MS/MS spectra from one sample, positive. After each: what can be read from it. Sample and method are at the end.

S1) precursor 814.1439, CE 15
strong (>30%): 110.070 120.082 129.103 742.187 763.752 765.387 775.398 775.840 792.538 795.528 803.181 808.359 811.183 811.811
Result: Fragments with one fitting formula: 129.103 C6H13N2O+. The spectrum may be mixed. RT 859 s.

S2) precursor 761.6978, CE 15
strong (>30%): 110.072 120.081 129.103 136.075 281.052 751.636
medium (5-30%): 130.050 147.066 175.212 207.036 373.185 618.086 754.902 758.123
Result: Fragments with one fitting formula: 130.050 C5H8NO3+, 129.103 C6H13N2O+, 120.081 C8H10N+. Commonly read as 120.081 (phenylalanine immonium), though other structures fit. The spectrum may be mixed. RT 862 s.

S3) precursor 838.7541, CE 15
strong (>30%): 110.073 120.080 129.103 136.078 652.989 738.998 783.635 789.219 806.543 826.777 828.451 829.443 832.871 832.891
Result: Fragments with one fitting formula: 129.103 C6H13N2O+, 120.080 C8H10N+. Commonly read as 120.080 (phenylalanine immonium), though other structures fit. The spectrum may be mixed. RT 867 s.

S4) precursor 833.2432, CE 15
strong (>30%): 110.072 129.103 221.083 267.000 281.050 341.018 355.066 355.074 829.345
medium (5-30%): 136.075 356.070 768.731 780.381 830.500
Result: Fragments with one fitting formula: 129.103 C6H13N2O+. The spectrum may be mixed. RT 859 s.

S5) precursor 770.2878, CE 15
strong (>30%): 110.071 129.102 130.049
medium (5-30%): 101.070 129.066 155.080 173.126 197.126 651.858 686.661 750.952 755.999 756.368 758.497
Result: Fragments with one fitting formula: 110.071 C5H8N3+. Commonly read as 110.071 (histidine immonium), though other structures fit. The spectrum may be mixed. RT 842 s.

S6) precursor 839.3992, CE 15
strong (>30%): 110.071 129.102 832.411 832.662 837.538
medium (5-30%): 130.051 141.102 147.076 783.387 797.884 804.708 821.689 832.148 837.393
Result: Fragments with one fitting formula: 147.076 C5H11N2O3+, 110.071 C5H8N3+. Commonly read as 110.071 (histidine immonium), though other structures fit. The spectrum may be mixed. RT 841 s.

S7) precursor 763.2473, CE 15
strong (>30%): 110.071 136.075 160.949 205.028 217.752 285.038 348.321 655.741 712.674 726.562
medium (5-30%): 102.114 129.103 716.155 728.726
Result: Fragments with one fitting formula: 129.103 C6H13N2O+, 110.071 C5H8N3+. Commonly read as 110.071 (histidine immonium), though other structures fit. The spectrum may be mixed. RT 879 s.

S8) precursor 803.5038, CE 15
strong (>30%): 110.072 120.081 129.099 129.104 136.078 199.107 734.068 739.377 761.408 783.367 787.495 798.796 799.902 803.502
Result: Fragments with one fitting formula: 120.081 C8H10N+. Commonly read as 120.081 (phenylalanine immonium), though other structures fit. The spectrum may be mixed. RT 863 s.

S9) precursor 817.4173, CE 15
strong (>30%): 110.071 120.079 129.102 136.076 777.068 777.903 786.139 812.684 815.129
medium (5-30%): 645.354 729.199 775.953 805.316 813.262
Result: Fragments with one fitting formula: 110.071 C5H8N3+. Commonly read as 110.071 (histidine immonium), though other structures fit. The spectrum may be mixed. RT 897 s.

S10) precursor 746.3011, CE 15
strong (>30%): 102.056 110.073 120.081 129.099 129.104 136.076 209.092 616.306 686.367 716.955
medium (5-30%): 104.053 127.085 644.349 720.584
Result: Reads as multiply charged ion. Another ion of the same compound would help confirm this. The spectrum may be mixed. RT 910 s.

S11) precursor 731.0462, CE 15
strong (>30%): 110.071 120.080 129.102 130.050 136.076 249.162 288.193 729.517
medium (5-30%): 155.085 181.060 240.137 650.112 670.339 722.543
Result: Fragments with one fitting formula: 155.085 C12H11+, 136.076 C8H10NO+, 130.050 C5H8NO3+, 110.071 C5H8N3+. Commonly read as 136.076 (tyrosine immonium), 110.071 (histidine immonium), though other structures fit. The spectrum may be mixed. RT 877 s.

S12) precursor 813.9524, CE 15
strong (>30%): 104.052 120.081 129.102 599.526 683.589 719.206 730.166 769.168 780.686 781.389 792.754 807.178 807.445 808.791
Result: Fragments with one fitting formula: 120.081 C8H10N+. Commonly read as 120.081 (phenylalanine immonium), though other structures fit. The spectrum may be mixed. RT 915 s.

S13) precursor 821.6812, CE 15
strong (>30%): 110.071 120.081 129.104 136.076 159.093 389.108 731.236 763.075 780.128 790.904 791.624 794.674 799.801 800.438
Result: Neutral losses: HCN to 794.674. Fragments with one fitting formula: 120.081 C8H10N+, 110.071 C5H8N3+. Commonly read as 120.081 (phenylalanine immonium), 110.071 (histidine immonium), though other structures fit. The spectrum may be mixed. RT 889 s.

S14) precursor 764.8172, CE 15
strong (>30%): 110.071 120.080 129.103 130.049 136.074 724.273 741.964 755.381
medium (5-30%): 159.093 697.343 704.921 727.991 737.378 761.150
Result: Fragments with one fitting formula: 129.103 C6H13N2O+, 110.071 C5H8N3+. Commonly read as 110.071 (histidine immonium), though other structures fit. The spectrum may be mixed. RT 860 s.

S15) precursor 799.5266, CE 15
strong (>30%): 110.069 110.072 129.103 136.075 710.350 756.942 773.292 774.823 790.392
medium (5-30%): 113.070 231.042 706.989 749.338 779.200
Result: Fragments with one fitting formula: 129.103 C6H13N2O+, 113.070 C5H9N2O+. The spectrum may be mixed. RT 868 s.

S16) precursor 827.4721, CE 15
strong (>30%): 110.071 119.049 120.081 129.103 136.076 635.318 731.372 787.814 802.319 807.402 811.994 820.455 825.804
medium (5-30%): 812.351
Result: Fragments with one fitting formula: 136.076 C8H10NO+, 129.103 C6H13N2O+, 120.081 C8H10N+, 110.071 C5H8N3+. Commonly read as 136.076 (tyrosine immonium), 120.081 (phenylalanine immonium), 110.071 (histidine immonium), though other structures fit. The spectrum may be mixed. RT 876 s.

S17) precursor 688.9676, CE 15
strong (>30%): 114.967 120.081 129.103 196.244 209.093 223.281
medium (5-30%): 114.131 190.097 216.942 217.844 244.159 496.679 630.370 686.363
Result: Fragments with one fitting formula: 129.103 C6H13N2O+, 120.081 C8H10N+. Commonly read as 120.081 (phenylalanine immonium), though other structures fit. The spectrum may be mixed. RT 900 s.

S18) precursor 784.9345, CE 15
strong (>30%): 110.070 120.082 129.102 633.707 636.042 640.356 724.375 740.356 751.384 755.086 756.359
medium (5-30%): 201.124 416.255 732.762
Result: Fragments with one fitting formula: 120.082 C8H10N+. Commonly read as 120.082 (phenylalanine immonium), though other structures fit. The spectrum may be mixed. RT 850 s.

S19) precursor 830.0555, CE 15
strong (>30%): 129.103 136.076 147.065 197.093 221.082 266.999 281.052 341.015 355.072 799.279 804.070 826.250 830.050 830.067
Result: Fragments with one fitting formula: 129.103 C6H13N2O+. The spectrum may be mixed. RT 858 s.

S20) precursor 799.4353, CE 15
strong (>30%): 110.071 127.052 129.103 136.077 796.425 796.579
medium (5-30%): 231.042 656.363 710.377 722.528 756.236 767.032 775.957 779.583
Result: Fragments with one fitting formula: 129.103 C6H13N2O+, 110.071 C5H8N3+. Commonly read as 110.071 (histidine immonium), though other structures fit. The spectrum may be mixed. RT 863 s.

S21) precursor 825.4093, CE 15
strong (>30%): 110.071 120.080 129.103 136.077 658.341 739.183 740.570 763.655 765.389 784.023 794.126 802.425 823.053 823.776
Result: Neutral losses: C2H4O2 to 765.389. Fragments with one fitting formula: 136.077 C8H10NO+, 129.103 C6H13N2O+, 110.071 C5H8N3+. Commonly read as 136.077 (tyrosine immonium), 110.071 (histidine immonium), though other structures fit. The spectrum may be mixed. RT 872 s.

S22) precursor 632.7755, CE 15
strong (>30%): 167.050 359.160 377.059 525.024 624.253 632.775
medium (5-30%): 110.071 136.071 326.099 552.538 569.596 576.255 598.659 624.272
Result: Fragments with one fitting formula: 110.071 C5H8N3+. Commonly read as 110.071 (histidine immonium), though other structures fit. The spectrum may be mixed. RT 875 s.

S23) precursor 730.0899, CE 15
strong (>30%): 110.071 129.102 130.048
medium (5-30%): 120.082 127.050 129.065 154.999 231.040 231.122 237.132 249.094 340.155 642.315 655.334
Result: Fragments with one fitting formula: 127.050 C5H7N2O2+, 120.082 C8H10N+, 110.071 C5H8N3+. Commonly read as 120.082 (phenylalanine immonium), 110.071 (histidine immonium), though other structures fit. The spectrum may be mixed. RT 838 s.

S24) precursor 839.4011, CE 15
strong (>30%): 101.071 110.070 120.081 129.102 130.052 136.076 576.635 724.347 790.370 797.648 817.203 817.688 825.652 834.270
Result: Fragments with one fitting formula: 136.076 C8H10NO+, 120.081 C8H10N+, 101.071 C4H9N2O+. Commonly read as 136.076 (tyrosine immonium), 120.081 (phenylalanine immonium), though other structures fit. The spectrum may be mixed. RT 879 s.

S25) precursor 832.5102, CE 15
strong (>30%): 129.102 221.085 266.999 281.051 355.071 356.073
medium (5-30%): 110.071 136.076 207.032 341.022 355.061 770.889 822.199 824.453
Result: Fragments with one fitting formula: 136.076 C8H10NO+, 110.071 C5H8N3+. Commonly read as 136.076 (tyrosine immonium), 110.071 (histidine immonium), though other structures fit. The spectrum may be mixed. RT 851 s.

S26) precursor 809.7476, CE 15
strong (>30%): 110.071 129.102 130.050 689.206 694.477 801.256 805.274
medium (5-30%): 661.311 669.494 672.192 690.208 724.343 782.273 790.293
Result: Fragments with one fitting formula: 130.050 C5H8NO3+, 110.071 C5H8N3+. Commonly read as 110.071 (histidine immonium), though other structures fit. The spectrum may be mixed. RT 856 s.

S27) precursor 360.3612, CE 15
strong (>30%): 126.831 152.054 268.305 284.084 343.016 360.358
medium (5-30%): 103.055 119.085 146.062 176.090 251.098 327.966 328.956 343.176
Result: Ion formula probably C25H46N+. A better scan would help confirm this. Some main peaks are unassigned, so the spectrum may be mixed. The spectrum may be mixed. RT 928 s.

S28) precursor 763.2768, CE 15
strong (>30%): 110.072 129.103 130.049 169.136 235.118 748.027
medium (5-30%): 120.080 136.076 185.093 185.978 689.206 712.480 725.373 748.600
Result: Fragments with one fitting formula: 130.049 C5H8NO3+, 129.103 C6H13N2O+. The spectrum may be mixed. RT 850 s.

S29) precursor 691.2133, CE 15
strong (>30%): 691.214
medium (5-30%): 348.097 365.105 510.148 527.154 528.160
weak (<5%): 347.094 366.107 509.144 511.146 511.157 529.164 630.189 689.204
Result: Tentative formulas, best first: C23H39N4O20+ (score 0.20, explains 100%). The spectrum may be mixed. RT 839 s.

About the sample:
Acquired on: Waters SYNAPT G2-S
